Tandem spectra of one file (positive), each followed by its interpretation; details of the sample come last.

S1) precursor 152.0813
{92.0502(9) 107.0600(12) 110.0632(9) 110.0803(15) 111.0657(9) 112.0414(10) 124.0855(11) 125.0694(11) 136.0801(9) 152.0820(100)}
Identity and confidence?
Likely formula C7H9N3O ([M+H]+, ion C7H10N3O+). Elutes at 9.9 min.

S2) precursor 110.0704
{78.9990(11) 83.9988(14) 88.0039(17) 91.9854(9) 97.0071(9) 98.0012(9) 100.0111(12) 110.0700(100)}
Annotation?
Ion formula probably C5H8N3+. A better scan would help confirm this. Elutes at 9.9 min.

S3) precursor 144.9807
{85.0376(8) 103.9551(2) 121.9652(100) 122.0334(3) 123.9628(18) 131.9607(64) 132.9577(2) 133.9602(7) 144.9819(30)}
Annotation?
Likely inorganic or metal-containing ion. Elutes at 9.9 min.

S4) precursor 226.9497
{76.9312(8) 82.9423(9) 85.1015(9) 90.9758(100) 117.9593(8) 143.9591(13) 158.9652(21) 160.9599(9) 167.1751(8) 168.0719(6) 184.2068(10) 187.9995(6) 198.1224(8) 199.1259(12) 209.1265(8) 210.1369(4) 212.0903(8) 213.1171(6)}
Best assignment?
Reads as salt cluster ion (C3HO4F3Na3+). Elutes at 9.9 min.

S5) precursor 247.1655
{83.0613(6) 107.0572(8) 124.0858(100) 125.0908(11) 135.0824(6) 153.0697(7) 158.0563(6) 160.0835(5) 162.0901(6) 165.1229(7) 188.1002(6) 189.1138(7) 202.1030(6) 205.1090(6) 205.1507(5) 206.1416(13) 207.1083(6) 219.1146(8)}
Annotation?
Ion formula probably C11H23N2O4+. Some main peaks are unassigned, so the spectrum may be mixed. Elutes at 10.0 min.

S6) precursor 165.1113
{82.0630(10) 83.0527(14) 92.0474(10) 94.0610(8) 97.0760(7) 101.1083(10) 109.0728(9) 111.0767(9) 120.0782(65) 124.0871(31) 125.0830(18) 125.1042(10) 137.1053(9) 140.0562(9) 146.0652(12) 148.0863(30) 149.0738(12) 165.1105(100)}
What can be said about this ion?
Ion formula probably C6H14N4Na+. This spectrum alone may not be enough to confirm it. Elutes at 10.0 min.

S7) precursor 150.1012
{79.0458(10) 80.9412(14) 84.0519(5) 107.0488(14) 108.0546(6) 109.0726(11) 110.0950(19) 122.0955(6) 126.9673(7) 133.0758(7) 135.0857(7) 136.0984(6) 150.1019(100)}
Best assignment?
Ion formula probably C8H12N3+. A better scan would help confirm this. Elutes at 10.0 min.

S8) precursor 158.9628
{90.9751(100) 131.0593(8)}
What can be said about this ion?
Reads as salt cluster ion (C2H2O4Na3+). A better scan would help confirm this. Elutes at 10.0 min.

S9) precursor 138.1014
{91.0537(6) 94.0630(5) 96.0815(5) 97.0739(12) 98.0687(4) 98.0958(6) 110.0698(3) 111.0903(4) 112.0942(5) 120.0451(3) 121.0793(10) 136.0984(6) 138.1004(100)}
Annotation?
Neutral losses: HCN to 111.0903, C2H4 to 110.0698. By mass alone: 96.0815 C6H10N+, 91.0537 C7H7+. Often a marker: 91.0537 (benzyl or tropylium); isomers are possible. Elutes at 10.0 min.

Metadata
Source given for the study: Homo sapiens
Acquired on: maXis
Medium: reinforced clostridial medium
Method: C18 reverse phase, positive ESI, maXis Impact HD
Material: culture supernatant
Setting: aerobic
Strain: Bacteroides sp. 3 1 19
Extract: SPE, 100% methanol elution
Title: HMP cultures full set
Accession: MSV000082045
